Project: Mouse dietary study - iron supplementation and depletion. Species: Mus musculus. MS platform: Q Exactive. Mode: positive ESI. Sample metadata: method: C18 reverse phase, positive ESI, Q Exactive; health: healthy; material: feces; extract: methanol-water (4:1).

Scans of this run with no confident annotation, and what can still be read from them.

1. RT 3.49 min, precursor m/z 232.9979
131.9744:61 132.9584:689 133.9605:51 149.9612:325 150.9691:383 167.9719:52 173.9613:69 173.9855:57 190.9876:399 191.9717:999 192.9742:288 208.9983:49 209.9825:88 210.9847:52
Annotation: Reads as inorganic or metal-containing ion.

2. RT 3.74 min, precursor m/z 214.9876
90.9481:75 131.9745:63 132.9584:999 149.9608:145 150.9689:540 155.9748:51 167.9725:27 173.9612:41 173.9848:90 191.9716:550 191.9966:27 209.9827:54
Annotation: Reads as inorganic or metal-containing ion.

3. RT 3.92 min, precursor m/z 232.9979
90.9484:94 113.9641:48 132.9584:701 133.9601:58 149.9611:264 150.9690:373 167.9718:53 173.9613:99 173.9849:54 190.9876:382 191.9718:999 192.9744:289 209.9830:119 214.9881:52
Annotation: Reads as inorganic or metal-containing ion.

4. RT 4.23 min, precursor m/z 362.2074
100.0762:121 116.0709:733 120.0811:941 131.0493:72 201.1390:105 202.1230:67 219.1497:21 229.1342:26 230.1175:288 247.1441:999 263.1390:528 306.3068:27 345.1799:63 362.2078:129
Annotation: Tentatively Val-Phe-Pro, CC(C)C(N)C(=O)NC(Cc1ccccc1)C(=O)N1CCCC1C(=O)O or a related isomer (C19H27N3O4, [M+H]+).

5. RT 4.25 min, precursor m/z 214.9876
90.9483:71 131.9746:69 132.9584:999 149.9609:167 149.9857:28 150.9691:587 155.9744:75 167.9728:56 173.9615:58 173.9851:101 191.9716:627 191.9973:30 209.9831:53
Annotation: Reads as inorganic or metal-containing ion.

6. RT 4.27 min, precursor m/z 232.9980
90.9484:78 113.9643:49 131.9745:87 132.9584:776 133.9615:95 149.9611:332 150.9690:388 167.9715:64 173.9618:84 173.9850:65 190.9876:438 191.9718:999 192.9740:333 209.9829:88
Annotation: Reads as inorganic or metal-containing ion.

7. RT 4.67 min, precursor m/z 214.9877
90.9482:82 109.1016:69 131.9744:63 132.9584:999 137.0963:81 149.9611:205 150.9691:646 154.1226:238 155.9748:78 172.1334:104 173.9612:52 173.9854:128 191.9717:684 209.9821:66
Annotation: Reads as inorganic or metal-containing ion.

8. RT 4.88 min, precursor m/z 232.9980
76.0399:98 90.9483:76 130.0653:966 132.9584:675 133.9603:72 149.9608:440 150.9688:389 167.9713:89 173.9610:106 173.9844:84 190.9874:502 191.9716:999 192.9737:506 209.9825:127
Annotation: Reads as inorganic or metal-containing ion.

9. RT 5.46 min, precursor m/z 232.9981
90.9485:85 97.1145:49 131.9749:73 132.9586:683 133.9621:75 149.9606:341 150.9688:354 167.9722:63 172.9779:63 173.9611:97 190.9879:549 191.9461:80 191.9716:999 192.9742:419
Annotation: Reads as inorganic or metal-containing ion.

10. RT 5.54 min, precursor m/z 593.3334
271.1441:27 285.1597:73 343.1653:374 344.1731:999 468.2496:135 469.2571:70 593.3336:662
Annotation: Ion C33H45N4O6+, likely [M+H]+ of C33H44N4O6; structure open. Class: Tetrapyrroles and derivatives.
Chance of each structure for C33H44N4O6 [M+H]+: CCC1=C(C)C(Cc2[nH]c(C=C3N=C(CC4NC(=O)C(C)C4CC)C(C)=C3CCC(=O)O)c(CCC(=O)O)c2C)NC1=O (in silico) (16%); none of these (84%)

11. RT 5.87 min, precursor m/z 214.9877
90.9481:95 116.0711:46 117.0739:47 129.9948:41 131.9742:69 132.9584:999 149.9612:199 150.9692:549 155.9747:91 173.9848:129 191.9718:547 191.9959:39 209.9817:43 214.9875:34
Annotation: Reads as inorganic or metal-containing ion.

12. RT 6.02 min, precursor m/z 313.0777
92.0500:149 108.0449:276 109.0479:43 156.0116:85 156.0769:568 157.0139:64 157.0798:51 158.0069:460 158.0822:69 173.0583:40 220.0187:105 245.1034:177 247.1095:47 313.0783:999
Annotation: Formula candidates: C11H13N4O7+ (score 0.68, explains 61%). Top candidate: [M+H]+ of C11H12N4O7. Under C11H13N4O7+: main product ions: 156.0769 C6H10N3O2+, 108.0449 C6H6NO+. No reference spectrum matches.

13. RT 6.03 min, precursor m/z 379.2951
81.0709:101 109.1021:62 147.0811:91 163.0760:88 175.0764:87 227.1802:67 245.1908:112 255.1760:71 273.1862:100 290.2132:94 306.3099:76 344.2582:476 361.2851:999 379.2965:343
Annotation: Losses from the precursor: H2O to 361.2851, H2O + NH3 to 344.2582. Ion C22H39N2O3+, likely [M+H]+ of C22H38N2O3; structure open.

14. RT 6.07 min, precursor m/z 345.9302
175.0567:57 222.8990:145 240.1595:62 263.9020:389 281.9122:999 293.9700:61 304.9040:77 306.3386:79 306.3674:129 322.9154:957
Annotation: Reads as inorganic or metal-containing ion.

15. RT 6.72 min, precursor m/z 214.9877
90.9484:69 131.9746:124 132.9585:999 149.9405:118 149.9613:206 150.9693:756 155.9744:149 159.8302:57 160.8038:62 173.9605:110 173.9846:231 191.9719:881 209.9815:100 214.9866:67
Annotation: Reads as inorganic or metal-containing ion.

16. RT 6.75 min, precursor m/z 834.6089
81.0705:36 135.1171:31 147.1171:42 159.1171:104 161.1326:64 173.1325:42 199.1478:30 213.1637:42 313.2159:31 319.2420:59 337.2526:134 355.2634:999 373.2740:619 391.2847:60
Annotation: Tentatively Muricholic acid, CC(CCC(=O)O)C1CCC2C3C(O)C(O)C4CC(O)CCC4(C)C3CCC12C (C24H40O5, [2M+NH4]+). Another ion of the same compound would help confirm this.

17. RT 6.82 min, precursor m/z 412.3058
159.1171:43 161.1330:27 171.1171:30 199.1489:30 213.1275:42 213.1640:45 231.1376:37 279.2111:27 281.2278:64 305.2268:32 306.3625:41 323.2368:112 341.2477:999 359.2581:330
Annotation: Tentatively Norcholic acid, CC(CC(=O)O)C1CCC2C3C(O)CC4CC(O)CCC4(C)C3CC(O)C12C (C23H38O5, [M+NH4]+). Class: Steroids and steroid derivatives.
Chance of each structure for C23H38O5 [M+NH4]+: Norcholic acid, CC(CC(=O)O)C1CCC2C3C(O)CC4CC(O)CCC4(C)C3CC(O)C12C (53%); CC(CCC(=O)O)C1CCC2C1C(O)CC1C2C(O)CC2CC(O)CCC21C (8%); CC(CCC(=O)O)C1CCC2C3C(O)CC4CC(O)CCC4C3CC(O)C12C (5%); Noravicholic acid, CC(CC(=O)O)C1C(O)CC2C3C(O)CC4CC(O)CCC4(C)C3CCC21C (4%); CC(CCC(=O)O)C1C(O)CC2C1CCC1C2C(O)CC2CC(O)CCC21C (4%); none of these (26%)

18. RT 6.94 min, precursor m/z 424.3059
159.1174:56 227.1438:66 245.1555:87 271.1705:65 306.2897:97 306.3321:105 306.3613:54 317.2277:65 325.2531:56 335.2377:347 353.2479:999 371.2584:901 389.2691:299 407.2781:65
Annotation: Losses from the precursor: H2O + NH3 to 389.2691. Fragments: 389.2691 C24H37O4+, 371.2584 C24H35O3+, 353.2479 C24H33O2+, 335.2377 C24H31O+. [M+NH4]+ of C24H38O5; probably 3-alpha-7-beta-12-keto, CC(CCC(=O)O)C1CCC2C3C(O)CC4CC(O)CCC4(C)C3CC(=O)C12C or a near isomer.
Chance of each structure for C24H38O5 [M+NH4]+: 3-alpha-7-beta-12-keto, CC(CCC(=O)O)C1CCC2C3C(O)CC4CC(O)CCC4(C)C3CC(=O)C12C (44%); CC(CCC(=O)O)C1CCC2C3C(=O)C(O)C4CC(O)CCC4(C)C3CCC12C (5%); 3alpha,12beta-Dihydroxy-11-oxo-5beta-cholan-24-oic Acid, CC(CCC(=O)O)C1CCC2C3CCC4CC(O)CCC4(C)C3C(=O)C(O)C12C (4%); CC(CCC(=O)O)C1CCC2C3OC(=O)CC4CC(O)CCC4(C)C3CCC12C (3%); CC(CCC(=O)O)C1CC(=O)C2C3CCC4CC(O)CCC4(C)C3CC(O)C12C (3%); none of these (41%)

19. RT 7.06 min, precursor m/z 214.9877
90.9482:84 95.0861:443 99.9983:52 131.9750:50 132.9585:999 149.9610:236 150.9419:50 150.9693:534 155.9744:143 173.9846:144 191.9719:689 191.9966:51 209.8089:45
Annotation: Reads as inorganic or metal-containing ion.

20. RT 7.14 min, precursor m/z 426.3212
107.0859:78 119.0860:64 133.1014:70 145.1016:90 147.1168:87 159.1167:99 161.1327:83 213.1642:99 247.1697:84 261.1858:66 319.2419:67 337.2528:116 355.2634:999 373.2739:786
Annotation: [M+NH4]+ of C24H40O5, probably Muricholic acid, CC(CCC(=O)O)C1CCC2C3C(O)C(O)C4CC(O)CCC4(C)C3CCC12C. Class: Steroids and steroid derivatives.
Chance of each structure for C24H40O5 [M+NH4]+: Muricholic acid, CC(CCC(=O)O)C1CCC2C3C(O)C(O)C4CC(O)CCC4(C)C3CCC12C (71%); CC(CCC(=O)O)C1CCC2C3C(O)CC4CC(O)CCC4(C)C3C(O)CC12C (5%); none of these (24%)

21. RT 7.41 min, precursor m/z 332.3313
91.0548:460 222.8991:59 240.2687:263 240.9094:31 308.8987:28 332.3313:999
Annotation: Tentatively Benzyl-dimethyl-tetradecylammonium, CCCCCCCCCCCCCC[N+](C)(C)Cc1ccccc1 or a related isomer (C23H42N, [M]+).
Chance of each structure: Benzyl-dimethyl-tetradecylammonium, CCCCCCCCCCCCCC[N+](C)(C)Cc1ccccc1 as [M]+ (62%); Piptamine(antibiotic), CCCCCCCCCCCCCCCN(C)Cc1ccccc1 as [M+H]+ (5%); N-benzylhexadecan-1-amine, CCCCCCCCCCCCCCCCNCc1ccccc1 as [M+H]+ (3%); none of these (30%)

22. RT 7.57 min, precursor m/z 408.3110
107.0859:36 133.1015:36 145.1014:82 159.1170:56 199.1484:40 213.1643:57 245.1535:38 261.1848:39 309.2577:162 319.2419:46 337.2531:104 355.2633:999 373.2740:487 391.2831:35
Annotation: Losses from the precursor: H2O + NH3 to 373.2740. Tentatively 7alpha-hydroxy-3-oxo-5beta-cholan-24-oate, CC(CCC(=O)O)C1CCC2C3C(O)CC4CC(=O)CCC4(C)C3CCC12C or a related isomer (C24H38O4, [M+NH4]+). Class: Steroids and steroid derivatives.
Chance of each structure for C24H38O4 [M+NH4]+: Apocholic acid, CC(CCC(=O)O)C1CCC2=C3CCC4CC(O)CCC4(C)C3CC(O)C21C (30%); 7alpha-hydroxy-3-oxo-5beta-cholan-24-oate, CC(CCC(=O)O)C1CCC2C3C(O)CC4CC(=O)CCC4(C)C3CCC12C (12%); none of these (58%)

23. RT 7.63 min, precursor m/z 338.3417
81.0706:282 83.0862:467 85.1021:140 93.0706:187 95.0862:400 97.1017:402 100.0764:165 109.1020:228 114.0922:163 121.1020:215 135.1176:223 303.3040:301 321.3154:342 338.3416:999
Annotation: Losses from the precursor: NH3 to 321.3154, H2O + NH3 to 303.3040. Assigned ions: 97.1017 C7H13+, 83.0862 C6H11+. Ion C22H44NO+, likely [M+H]+ of C22H43NO; structure open.

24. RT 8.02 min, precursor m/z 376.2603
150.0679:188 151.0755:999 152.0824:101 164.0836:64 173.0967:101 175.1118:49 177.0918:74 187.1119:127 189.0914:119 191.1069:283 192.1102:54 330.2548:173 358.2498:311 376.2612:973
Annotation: Losses from the precursor: H2O to 358.2498, CH2O2 to 330.2548. Best ion formula, uncertain: C21H34N3O3+.

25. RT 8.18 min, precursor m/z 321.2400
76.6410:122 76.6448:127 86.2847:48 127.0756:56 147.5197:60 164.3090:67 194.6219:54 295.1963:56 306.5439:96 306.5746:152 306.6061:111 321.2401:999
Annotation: Composition C18H34NaO3+; not identified further. Another ion of the same compound would help confirm this.

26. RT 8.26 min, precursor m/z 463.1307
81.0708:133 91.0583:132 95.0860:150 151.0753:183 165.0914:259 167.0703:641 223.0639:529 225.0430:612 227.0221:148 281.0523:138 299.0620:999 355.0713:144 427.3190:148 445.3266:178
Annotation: Fragments with one fitting formula: 165.0914 C10H13O2+, 95.0860 C7H11+. Formula: undetermined. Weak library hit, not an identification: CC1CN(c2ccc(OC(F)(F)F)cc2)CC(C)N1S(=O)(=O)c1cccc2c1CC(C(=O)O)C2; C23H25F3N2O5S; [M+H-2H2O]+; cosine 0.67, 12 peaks.

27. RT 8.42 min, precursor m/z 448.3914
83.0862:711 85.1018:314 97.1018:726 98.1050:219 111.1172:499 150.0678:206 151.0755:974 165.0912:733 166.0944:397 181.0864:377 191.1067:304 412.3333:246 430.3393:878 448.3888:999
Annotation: Fragments with one fitting formula: 165.0912 C10H13O2+, 111.1172 C8H15+, 97.1018 C7H13+. Formula: undetermined. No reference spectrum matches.

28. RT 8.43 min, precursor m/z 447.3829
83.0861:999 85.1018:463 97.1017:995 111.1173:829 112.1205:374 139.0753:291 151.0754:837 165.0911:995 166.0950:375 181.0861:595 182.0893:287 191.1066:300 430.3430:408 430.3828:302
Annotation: Ion C29H51O3+, likely [M+H]+ of C29H50O3; structure open.
Chance of each structure for C29H50O3 [M+H]+: Tocopherylquinone, CC1=C(C)C(=O)C(CCC(C)(O)CCCC(C)CCCC(C)CCCC(C)C)=C(C)C1=O (28%); Cc1c(O)c(C)c2c(c1CO)OC(C)(CCCC(C)CCCC(C)CCCC(C)C)CC2 (13%); CC1=C(C)C2(O)OC(C)(CCCC(C)CCCC(C)CCCC(C)C)CCC2=C(C)C1=O (8%); Cc1c(C)c2c(c(C)c1OO)CCC(C)(CCCC(C)CCCC(C)CCCC(C)C)O2 (7%); CC1=C(C)C2=C(CCC(C)(CCCC(C)CCCC(C)CCCC(C)C)O2)C(C)(O)C1=O (7%); none of these (37%)

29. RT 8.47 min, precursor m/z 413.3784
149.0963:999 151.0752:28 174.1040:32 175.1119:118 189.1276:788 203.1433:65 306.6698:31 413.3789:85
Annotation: Peaks explained: 189.1276 C13H17O+, 149.0963 C10H13O+. Tentatively alpha-Tocopherol, Cc1c(C)c2c(c(C)c1O)CCC(C)(CCCC(C)CCCC(C)CCCC(C)C)O2 or a related isomer (C29H50O2, [M+H-H2O]+).
Chance of each structure: alpha-Tocopherol, Cc1c(C)c2c(c(C)c1O)CCC(C)(CCCC(C)CCCC(C)CCCC(C)C)O2 as [M+H-H2O]+ (62%); 2,5,7,8-tetramethyl-2-(4,8,12-trimethyltridecyl)chromene, Cc1cc(C)c2c(c1C)OC(C)(CCCC(C)CCCC(C)CCCC(C)C)C=C2 as [M+H]+ (in silico) (4%); 2-hexadecyl-2,5,7,8-tetramethyl-3,4-dihydrochromen-6-ol, CCCCCCCCCCCCCCCCC1(C)CCc2c(C)c(O)c(C)c(C)c2O1 as [M+H-H2O]+ (3%); Cc1cc(C)c2c(c1C)OC(C)(CCCC(C)CCCC(C)CCCC(C)C)C(O)C2 as [M+H-H2O]+ (3%); Cc1c(C)c2c(c(C)c1O)CC(C)(CCCC(C)CCCC(C)CCCC(C)C)OC2 as [M+H-H2O]+ (3%); none of these (25%)
